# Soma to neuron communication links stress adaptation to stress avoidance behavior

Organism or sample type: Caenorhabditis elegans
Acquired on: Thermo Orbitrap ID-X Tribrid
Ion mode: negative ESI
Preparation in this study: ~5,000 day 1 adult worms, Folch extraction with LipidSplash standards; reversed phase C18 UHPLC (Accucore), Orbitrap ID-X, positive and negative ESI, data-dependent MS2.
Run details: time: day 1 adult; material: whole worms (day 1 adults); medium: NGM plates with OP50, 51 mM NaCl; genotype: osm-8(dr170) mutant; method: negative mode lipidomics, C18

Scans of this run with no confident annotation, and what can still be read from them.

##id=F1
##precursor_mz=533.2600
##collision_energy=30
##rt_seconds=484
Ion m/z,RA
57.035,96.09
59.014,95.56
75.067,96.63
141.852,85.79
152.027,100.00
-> Best ion formula, uncertain: C25H41O12-. Another ion of the same compound would help confirm this. The spectrum may be mixed.
Annotated peaks: 59.014 C2H3O2- | 57.035 C3H5O-

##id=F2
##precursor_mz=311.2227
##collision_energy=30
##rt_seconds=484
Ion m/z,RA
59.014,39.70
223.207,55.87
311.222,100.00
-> Best ion formula, uncertain: C18H31O4-. This scan alone may not settle the call. The spectrum may be mixed.
Annotated peaks: 311.222 precursor | 223.207 C15H27O- (C3H4O3 lost) | 59.014 C2H3O2-

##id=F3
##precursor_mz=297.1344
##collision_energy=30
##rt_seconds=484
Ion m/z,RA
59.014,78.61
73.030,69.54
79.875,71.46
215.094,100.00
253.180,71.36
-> Composition C15H21O6-; not identified further. This scan alone may not settle the call. The spectrum may be mixed.

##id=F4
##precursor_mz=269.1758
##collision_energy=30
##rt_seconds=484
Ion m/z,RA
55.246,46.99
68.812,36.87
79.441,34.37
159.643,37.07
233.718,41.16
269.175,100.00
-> Best ion formula, uncertain: C15H25O4-. This scan alone may not settle the call. The spectrum may be mixed.

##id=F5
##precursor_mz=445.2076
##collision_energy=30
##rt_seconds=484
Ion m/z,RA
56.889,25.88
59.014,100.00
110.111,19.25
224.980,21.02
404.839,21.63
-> Best ion formula, uncertain: C21H33O10-. This scan alone may not settle the call. The spectrum may be mixed.
Annotated peaks: 59.014 C2H3O2-

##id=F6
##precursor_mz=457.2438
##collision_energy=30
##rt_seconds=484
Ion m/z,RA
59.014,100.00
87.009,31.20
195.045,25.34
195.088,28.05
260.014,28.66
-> Best ion formula, uncertain: C23H37O9-. The spectrum may be mixed.
Annotated peaks: 195.088 C7H15O6- | 195.045 C13H7O2- | 87.009 C3H3O3- | 59.014 C2H3O2-

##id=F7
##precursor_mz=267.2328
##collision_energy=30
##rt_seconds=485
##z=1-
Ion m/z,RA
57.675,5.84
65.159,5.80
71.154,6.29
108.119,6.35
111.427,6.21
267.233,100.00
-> Best ion formula, uncertain: C17H31O2-. Another ion of the same compound would help confirm this.

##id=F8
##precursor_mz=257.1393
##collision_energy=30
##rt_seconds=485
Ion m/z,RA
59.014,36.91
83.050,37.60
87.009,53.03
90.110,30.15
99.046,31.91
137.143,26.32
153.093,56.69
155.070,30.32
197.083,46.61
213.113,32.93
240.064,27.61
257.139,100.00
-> Best ion formula, uncertain: C13H21O5-. The spectrum may be mixed.
Annotated peaks: 257.139 precursor | 213.113 C11H17O4- (C2H4O lost) | 197.083 C10H13O4- (C3H8O lost) | 153.093 C9H13O2- (C4H8O3 lost) | 99.046 C5H7O2- (C8H14O3 lost) | 87.009 C3H3O3- (C10H18O2 lost) | 83.050 C5H7O- (C8H14O4 lost) | 59.014 C2H3O2- (C11H18O3 lost)
Chance of each structure for C13H22O5 [M-H]-: 3,7-dihydroxy-4,8-dimethyl-5-oxoundec-10-enoic acid, C=CCC(C)C(O)CC(=O)C(C)C(O)CC(=O)O (0.10) | not listed (0.90)

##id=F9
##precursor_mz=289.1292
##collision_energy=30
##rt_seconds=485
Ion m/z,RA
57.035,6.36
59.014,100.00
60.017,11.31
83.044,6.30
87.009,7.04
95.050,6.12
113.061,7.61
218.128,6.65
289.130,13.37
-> Best ion formula, uncertain: C13H21O7-. The spectrum may be mixed.
Annotated peaks: 289.130 precursor | 113.061 C6H9O2- (C7H12O5 lost) | 95.050 C6H7O- (C7H14O6 lost) | 87.009 C3H3O3- | 59.014 C2H3O2- | 57.035 C3H5O-

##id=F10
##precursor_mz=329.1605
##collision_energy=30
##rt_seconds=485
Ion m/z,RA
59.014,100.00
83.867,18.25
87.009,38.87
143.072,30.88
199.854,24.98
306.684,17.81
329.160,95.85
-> Composition C16H25O7-; not identified further. This scan alone may not settle the call. The spectrum may be mixed.
Annotated peaks: 329.160 precursor | 143.072 C7H11O3- (C9H14O4 lost) | 87.009 C3H3O3- | 59.014 C2H3O2-

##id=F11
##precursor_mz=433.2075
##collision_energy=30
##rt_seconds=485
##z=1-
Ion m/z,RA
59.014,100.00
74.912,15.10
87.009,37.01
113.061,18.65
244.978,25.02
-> Best ion formula, uncertain: C20H33O10-.
Annotated peaks: 113.061 C6H9O2- | 87.009 C3H3O3- | 59.014 C2H3O2-

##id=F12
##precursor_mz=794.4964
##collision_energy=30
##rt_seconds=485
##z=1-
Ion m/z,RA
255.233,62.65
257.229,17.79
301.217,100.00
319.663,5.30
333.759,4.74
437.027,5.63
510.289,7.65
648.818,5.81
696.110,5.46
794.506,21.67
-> Tentatively the lipid PE 38:6;O2 (C43H74NO10P, [M-H]-). This scan alone may not settle the call.
Annotated peaks: 794.506 precursor | 301.217 C20H29O2- | 255.233 C16H31O2-

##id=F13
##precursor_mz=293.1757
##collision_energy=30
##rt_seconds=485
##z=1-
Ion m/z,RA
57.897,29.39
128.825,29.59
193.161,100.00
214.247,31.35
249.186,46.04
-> Composition C17H25O4-; not identified further.

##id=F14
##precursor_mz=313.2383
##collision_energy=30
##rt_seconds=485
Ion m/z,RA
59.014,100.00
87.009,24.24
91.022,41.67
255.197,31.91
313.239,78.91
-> Best ion formula, uncertain: C18H33O4-. The spectrum may be mixed.
Annotated peaks: 313.239 precursor | 255.197 C15H27O3- (C3H6O lost) | 87.009 C3H3O3- | 59.014 C2H3O2-

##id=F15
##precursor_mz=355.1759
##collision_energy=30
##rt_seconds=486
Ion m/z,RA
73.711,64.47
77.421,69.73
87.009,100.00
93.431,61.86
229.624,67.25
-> Composition C18H27O7-; not identified further. Another ion of the same compound would help confirm this. The spectrum may be mixed.

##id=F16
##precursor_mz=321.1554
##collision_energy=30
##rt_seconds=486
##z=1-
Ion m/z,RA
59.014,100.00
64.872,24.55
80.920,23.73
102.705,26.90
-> Composition C14H25O8-; not identified further. This scan alone may not settle the call.
Annotated peaks: 59.014 C2H3O2-

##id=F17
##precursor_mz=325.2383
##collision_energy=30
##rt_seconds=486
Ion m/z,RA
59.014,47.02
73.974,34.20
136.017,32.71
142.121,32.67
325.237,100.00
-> Best ion formula, uncertain: C19H33O4-. The spectrum may be mixed.

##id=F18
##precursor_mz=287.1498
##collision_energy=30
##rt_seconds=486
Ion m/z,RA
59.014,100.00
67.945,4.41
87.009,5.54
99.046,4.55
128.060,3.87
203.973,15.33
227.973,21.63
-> Best ion formula, uncertain: C14H23O6-. The spectrum may be mixed.
Annotated peaks: 99.046 C5H7O2- (C9H16O4 lost) | 87.009 C3H3O3- | 59.014 C2H3O2-

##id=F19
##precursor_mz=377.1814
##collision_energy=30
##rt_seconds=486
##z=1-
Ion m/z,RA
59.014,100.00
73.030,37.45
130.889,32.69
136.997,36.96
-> Best ion formula, uncertain: C17H29O9-.
Annotated peaks: 73.030 C3H5O2- | 59.014 C2H3O2-

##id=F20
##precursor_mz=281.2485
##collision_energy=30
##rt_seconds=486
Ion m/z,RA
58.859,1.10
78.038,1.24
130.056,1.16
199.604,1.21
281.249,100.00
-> Best ion formula, uncertain: C18H33O2-. This scan alone may not settle the call.

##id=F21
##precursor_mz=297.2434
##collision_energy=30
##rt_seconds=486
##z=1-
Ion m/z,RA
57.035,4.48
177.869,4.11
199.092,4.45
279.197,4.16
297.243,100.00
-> Composition C18H33O3-; not identified further.

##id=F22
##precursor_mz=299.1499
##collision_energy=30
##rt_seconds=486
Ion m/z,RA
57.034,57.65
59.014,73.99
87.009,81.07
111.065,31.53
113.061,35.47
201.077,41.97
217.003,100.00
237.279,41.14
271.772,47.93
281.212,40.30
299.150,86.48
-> Best ion formula, uncertain: C15H23O6-. This scan alone may not settle the call. The spectrum may be mixed.
Annotated peaks: 299.150 precursor | 201.077 C9H13O5- (C6H10O lost) | 113.061 C6H9O2- (C9H14O4 lost) | 87.009 C3H3O3- | 59.014 C2H3O2- | 57.034 C3H5O-

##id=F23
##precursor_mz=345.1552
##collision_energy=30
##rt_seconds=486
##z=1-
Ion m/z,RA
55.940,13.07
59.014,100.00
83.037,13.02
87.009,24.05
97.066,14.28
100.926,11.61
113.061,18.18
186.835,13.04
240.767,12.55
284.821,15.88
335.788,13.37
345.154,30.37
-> Best ion formula, uncertain: C16H25O8-.
Annotated peaks: 345.154 precursor | 113.061 C6H9O2- | 97.066 C6H9O- | 87.009 C3H3O3- | 59.014 C2H3O2-

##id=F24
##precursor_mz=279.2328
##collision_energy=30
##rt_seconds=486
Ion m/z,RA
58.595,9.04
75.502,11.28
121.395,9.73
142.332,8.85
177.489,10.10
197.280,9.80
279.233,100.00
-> Best ion formula, uncertain: C18H31O2-. Another ion of the same compound would help confirm this.

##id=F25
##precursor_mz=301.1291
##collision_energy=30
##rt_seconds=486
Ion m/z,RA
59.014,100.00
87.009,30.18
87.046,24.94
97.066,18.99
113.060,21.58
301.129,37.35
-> Best ion formula, uncertain: C14H21O7-. The spectrum may be mixed.
Annotated peaks: 301.129 precursor | 113.060 C6H9O2- (C8H12O5 lost) | 97.066 C6H9O- | 87.046 C4H7O2- | 87.009 C3H3O3- | 59.014 C2H3O2-

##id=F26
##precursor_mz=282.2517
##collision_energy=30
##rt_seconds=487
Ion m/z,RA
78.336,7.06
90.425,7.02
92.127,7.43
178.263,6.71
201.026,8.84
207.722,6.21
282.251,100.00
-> Best ion formula, uncertain: C18H33O2-. What was isolated is the M+1 isotope of that ion.

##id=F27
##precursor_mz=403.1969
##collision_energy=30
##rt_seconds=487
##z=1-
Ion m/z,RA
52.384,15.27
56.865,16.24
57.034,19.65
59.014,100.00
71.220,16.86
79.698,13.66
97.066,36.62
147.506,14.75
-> Composition C19H31O9-; not identified further. The spectrum may be mixed.
Annotated peaks: 97.066 C6H9O- | 59.014 C2H3O2- | 57.034 C3H5O-

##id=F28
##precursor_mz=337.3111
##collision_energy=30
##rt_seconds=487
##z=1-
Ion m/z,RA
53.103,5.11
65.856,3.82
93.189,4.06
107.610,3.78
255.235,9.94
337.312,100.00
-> Composition C22H41O2-; not identified further. This scan alone may not settle the call.

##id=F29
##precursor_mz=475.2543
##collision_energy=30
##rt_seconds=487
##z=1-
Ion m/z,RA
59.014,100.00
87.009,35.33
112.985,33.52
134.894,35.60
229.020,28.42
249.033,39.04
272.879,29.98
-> Composition C23H39O10-; not identified further. This scan alone may not settle the call. The spectrum may be mixed.
Annotated peaks: 229.020 C5H9O10- | 87.009 C3H3O3- | 59.014 C2H3O2-
